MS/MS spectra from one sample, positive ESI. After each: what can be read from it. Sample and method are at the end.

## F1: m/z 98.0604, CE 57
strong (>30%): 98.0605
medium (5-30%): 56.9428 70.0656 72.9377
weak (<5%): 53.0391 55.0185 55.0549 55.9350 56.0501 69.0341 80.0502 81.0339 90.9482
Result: The ion is C5H8NO+. RT = 0.7 min

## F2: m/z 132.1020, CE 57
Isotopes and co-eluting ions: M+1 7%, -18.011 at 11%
strong (>30%): 86.0969 [C5H12N+ (loss of CH2O2)]
medium (5-30%): 69.0704 [C5H9+ (loss of CH5NO2)]
weak (<5%): 56.6422 132.1026 [C6H14NO2+ (precursor)]
Result: [M+H]+ of C6H13NO2; a weak lead is Isoleucine, CCC(C)C(N)C(=O)O or something close to it. Likely class: Carboxylic acids and derivatives. RT = 0.9 min.
Possible structures for C6H13NO2 [M+H]+ (probability): 53% Isoleucine, CCC(C)C(N)C(=O)O; 9% Leucine, CC(C)CC(N)C(=O)O; 3% Norleucine, CCCCC(N)C(=O)O; 35% other

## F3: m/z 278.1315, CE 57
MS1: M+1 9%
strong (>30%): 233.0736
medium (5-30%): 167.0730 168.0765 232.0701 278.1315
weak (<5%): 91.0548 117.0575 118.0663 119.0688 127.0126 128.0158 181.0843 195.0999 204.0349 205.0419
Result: The ion is C14H18N3O3+. What was isolated is the M+2 isotope of that ion. RT = 0.9 min

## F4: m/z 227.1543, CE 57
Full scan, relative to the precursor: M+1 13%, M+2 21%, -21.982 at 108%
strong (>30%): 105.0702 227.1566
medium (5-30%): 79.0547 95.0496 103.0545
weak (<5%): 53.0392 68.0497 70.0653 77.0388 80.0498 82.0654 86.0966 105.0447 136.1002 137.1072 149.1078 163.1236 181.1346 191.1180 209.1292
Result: Fragments with one fitting formula: 105.0702 C8H9+, 103.0545 C8H7+, 79.0547 C6H7+. RT = 0.8 min

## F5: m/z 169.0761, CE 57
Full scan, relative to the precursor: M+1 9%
strong (>30%): 169.0761 [C11H9N2+ (precursor)]
medium (5-30%): 115.0545 [C9H7+ (loss of C2H2N2)]
weak (<5%): 70.0657 116.0497 121.0761 133.0758 140.0495 142.0656 [C10H8N+ (loss of HCN)] 151.0868
Result: [M+H]+ of C11H8N2; a weak lead is Norharman, c1ccc2c(c1)[nH]c1cnccc12 or something close to it. Likely class: Indoles and derivatives. RT = 0.8 min.
Possible structures for C11H8N2 [M+H]+ (probability): 38% Norharman, c1ccc2c(c1)[nH]c1cnccc12; 4% 5-Carboline, c1ccc2c(c1)[nH]c1ccncc12; 58% other

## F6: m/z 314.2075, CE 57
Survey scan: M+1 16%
strong (>30%): 56.0501 [C3H6N+] 155.1181 [C8H15N2O+] 197.1288 [C10H17N2O2+] 201.1236 [C9H17N2O3+] 314.2076 [C15H28N3O4+ (precursor)]
medium (5-30%): 55.0549 [C4H7+] 69.0704 [C5H9+] 70.0657 [C4H8N+] 72.0813 [C4H10N+] 86.0969 [C5H12N+] 98.0969 [C6H12N+] 112.1124 [C7H14N+] 141.1389 [C8H17N2+] 169.1339 [C9H17N2O+]
weak (<5%): 67.0548 68.0500 84.0815 [C5H10N+] 91.0540 118.0864 144.1018 183.1123 215.1400 [C10H19N2O3+ (loss of C5H9NO)]
Result: C15H28N3O4+; most likely C15H27N3O4 as [M+H]+. No structure assigned. Likely class: Carboxylic acids and derivatives. RT = 0.8 min

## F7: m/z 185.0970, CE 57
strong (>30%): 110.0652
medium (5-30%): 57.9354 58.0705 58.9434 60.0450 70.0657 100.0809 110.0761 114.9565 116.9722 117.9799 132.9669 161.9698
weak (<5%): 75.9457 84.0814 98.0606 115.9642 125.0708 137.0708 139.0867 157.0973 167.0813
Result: Mass differences fit C2H5NO2 to 110.0652. The spectrum may be mixed. RT = 0.8 min

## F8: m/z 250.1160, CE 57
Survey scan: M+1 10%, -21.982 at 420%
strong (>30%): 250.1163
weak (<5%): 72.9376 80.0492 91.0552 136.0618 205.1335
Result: The ion is C10H17N3NaO3+. This ion alone may not settle the call. RT = 0.8 min

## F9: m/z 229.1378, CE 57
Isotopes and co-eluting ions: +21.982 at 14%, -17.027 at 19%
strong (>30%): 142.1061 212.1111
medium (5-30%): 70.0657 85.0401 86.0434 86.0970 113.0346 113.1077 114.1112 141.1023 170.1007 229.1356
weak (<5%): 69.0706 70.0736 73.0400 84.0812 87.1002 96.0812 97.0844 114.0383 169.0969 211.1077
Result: The ion is C10H18N3O3+. What was isolated is the M+1 isotope of that ion. RT = 0.9 min

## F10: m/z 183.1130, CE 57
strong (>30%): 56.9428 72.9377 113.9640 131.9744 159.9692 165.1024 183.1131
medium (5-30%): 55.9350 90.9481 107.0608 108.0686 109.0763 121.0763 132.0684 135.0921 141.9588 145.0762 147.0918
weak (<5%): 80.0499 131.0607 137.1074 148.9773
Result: Likely inorganic or metal-containing ion. The spectrum may be mixed. RT = 0.7 min

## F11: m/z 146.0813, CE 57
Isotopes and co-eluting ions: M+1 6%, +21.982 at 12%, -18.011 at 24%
strong (>30%): 86.0605 [C4H8NO+ (loss of C2H4O2)]
medium (5-30%): 87.0445 [C4H7O2+ (loss of C2H5NO)]
weak (<5%): 59.9309 62.9296 69.0340 [C4H5O+ (loss of C2H7NO2)] 104.0711 118.9676 121.9666
Result: Likely 4-acetamidobutanoate, CC(=O)NCCCC(=O)O (C6H11NO3, [M+H]+). RT = 0.7 min.
Possible structures for C6H11NO3 [M+H]+ (probability): 76% 4-acetamidobutanoate, CC(=O)NCCCC(=O)O; 24% other

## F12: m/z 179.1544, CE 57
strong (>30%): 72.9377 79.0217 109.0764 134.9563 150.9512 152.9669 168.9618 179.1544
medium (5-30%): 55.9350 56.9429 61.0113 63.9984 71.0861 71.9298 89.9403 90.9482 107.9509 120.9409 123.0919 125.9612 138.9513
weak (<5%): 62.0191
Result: Best ion formula, uncertain: C11H19N2+. Much of the strong signal is not assigned to this ion. The spectrum may be mixed. RT = 0.7 min

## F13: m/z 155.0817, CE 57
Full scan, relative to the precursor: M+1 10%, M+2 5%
strong (>30%): 70.0657 [C4H8N+ (loss of C3H3NO2)] 155.0816 [C7H11N2O2+ (precursor)]
medium (5-30%): 72.9377 82.0656 [C5H8N+ (loss of C2H3NO2)] 90.9482 98.0606 [C5H8NO+ (loss of C2H3NO)] 99.0921 [C5H11N2+ (loss of C2O2)] 112.0761 [C6H10NO+ (loss of HNCO)] 127.0867 [C6H11N2O+ (loss of CO)] 137.0710 [C7H9N2O+ (loss of H2O)]
weak (<5%): 58.0294 68.0502 84.0814 [C5H10N+ (loss of C2HNO2)] 85.0400 [C3H5N2O+ (loss of C4H6O)] 85.0845 94.0657 [C6H8N+ (loss of CH3NO2)] 95.0608 107.0608 109.0765 [C6H9N2+ (loss of CH2O2)] 113.9640 120.0447 131.9744
Result: Likely Cyclo-prolylglycine, O=C1NCC(=O)N2CCCC12 or a close isomer (C7H10N2O2, [M+H]+). RT = 0.7 min.
Possible structures for C7H10N2O2 [M+H]+ (probability): 79% Cyclo-prolylglycine, O=C1NCC(=O)N2CCCC12; 21% other

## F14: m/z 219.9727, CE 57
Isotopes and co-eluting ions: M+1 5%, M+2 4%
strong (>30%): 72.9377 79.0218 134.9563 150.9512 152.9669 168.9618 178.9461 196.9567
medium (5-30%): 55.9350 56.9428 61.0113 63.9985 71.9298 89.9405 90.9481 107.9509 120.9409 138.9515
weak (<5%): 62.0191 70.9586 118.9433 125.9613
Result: Likely inorganic or metal-containing ion. RT = 0.7 min

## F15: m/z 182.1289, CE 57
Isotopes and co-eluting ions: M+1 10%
strong (>30%): 182.1290 [C9H16N3O+ (precursor)]
medium (5-30%): 55.9459 56.9429 72.9377 113.9641 124.0508 [C5H6N3O+ (loss of C4H10)] 126.0665 [C5H8N3O+ (loss of C4H8)] 131.9744 139.0741 [C6H9N3O+•] 140.0816 [C6H10N3O+ (loss of C3H6)]
weak (<5%): 56.0501 [C3H6N+] 68.0500 [C4H6N+] 70.0656 [C4H8N+] 90.9483 112.1123 [C7H14N+ (loss of C2H2N2O)] 112.9669 136.0759 [C8H10NO+ (loss of CH6N2)] 138.0666 [C6H8N3O+ (loss of C3H8)] 153.0896 [C7H11N3O+•] 158.9727 159.9694 164.0708
Result: C9H16N3O+; most likely C9H15N3O as [M+H]+. No structure assigned. RT = 0.8 min

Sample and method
Instrument: Thermo Q Exactive HF hybrid Orbitrap
Treatment: Dexchlorpheniraminemaleate
Material: bacterial growth medium
Medium: Brain Heart Infusion
Dose: 20 µM
Run type: medium control
Dataset: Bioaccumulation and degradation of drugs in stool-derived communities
